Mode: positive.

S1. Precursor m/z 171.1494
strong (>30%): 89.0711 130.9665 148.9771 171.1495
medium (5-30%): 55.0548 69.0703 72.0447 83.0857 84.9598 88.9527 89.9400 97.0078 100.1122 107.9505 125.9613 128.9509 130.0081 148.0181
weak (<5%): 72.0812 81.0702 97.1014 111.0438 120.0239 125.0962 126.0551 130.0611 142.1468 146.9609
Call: Tentative composition C9H19N2O+. Much of the strong signal is not assigned to this ion. Retention time: 57 s.

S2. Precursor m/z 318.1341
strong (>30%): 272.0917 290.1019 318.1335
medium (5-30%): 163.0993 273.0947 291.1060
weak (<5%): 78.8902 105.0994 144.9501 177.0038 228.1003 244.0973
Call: Ion C17H20NO5+, likely [M+H]+ of C17H19NO5; structure open. Retention time: 57 s.
Peak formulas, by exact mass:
163.0993 C10H13NO+•
244.0973 C14H14NO3+
272.0917 C15H14NO4+
290.1019 C15H16NO5+
318.1335 C17H20NO5+ (precursor)

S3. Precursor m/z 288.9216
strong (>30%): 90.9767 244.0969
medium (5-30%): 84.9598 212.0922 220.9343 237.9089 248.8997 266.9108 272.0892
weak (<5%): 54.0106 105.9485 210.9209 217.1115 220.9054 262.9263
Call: Reads as inorganic or metal-containing ion. Retention time: 58 s.

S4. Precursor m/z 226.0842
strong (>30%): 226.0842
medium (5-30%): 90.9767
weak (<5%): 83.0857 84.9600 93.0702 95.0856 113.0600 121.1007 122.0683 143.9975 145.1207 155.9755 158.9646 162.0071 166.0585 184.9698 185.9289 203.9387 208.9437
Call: Tentative composition C12H13NNaO2+. This ion alone may not settle the call. Retention time: 62 s.

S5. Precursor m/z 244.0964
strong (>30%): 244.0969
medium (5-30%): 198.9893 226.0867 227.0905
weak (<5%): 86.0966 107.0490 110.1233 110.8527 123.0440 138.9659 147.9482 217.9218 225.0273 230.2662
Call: Ion C14H14NO3+, likely [M+H]+ of C14H13NO3; structure open. Retention time: 62 s.

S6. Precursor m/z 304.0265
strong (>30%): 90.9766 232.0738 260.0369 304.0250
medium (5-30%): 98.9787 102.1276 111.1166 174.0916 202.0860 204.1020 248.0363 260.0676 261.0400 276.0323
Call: Losses from the precursor: CO to 276.0323, CO2 to 260.0369. By mass alone: 102.1276 C6H16N+. Formula: undetermined. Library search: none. Retention time: 63 s.

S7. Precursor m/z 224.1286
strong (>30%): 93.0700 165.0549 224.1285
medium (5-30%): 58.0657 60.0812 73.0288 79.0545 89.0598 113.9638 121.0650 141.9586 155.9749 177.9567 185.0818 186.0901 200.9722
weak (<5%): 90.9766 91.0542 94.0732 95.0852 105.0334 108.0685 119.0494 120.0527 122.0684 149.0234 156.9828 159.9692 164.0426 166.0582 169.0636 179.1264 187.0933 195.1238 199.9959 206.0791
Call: Tentative composition C12H18NO3+. Retention time: 65 s.
Peak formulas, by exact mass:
58.0657 C3H8N+
60.0812 C3H10N+
73.0288 C3H5O2+
79.0545 C6H7+
91.0542 C7H7+
93.0700 C7H9+
119.0494 C8H7O+
121.0650 C8H9O+
165.0549 C9H9O3+
224.1285 C12H18NO3+ (precursor)

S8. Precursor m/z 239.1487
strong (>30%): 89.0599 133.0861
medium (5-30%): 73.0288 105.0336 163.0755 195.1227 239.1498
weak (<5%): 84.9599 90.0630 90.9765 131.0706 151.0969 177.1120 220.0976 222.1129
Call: [M+H]+ of C10H22O6, probably pentaethylene glycol, OCCOCCOCCOCCOCCO. Likely class: Organooxygen compounds. Retention time: 66 s.
Peak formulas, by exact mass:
73.0288 C3H5O2+
89.0599 C4H9O2+ from *CCOCCO
105.0336 C7H5O+
133.0861 C6H13O3+ from *CCOCCOCCO
195.1227 C8H19O5+
239.1498 C10H23O6+ (precursor)
Structure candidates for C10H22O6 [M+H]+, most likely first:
86% pentaethylene glycol, OCCOCCOCCOCCOCCO
14% something else

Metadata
Organism: Mus musculus
Instrument: Q Exactive
Study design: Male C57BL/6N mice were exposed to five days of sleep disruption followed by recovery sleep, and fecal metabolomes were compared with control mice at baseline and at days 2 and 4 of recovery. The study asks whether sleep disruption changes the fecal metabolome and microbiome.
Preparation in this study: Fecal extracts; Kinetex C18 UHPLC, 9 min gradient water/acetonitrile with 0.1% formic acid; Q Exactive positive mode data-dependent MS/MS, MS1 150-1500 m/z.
Run type: standard
Material: feces
Strain: C57BL/6N
Method: C18 UHPLC, Q Exactive, positive mode
Title: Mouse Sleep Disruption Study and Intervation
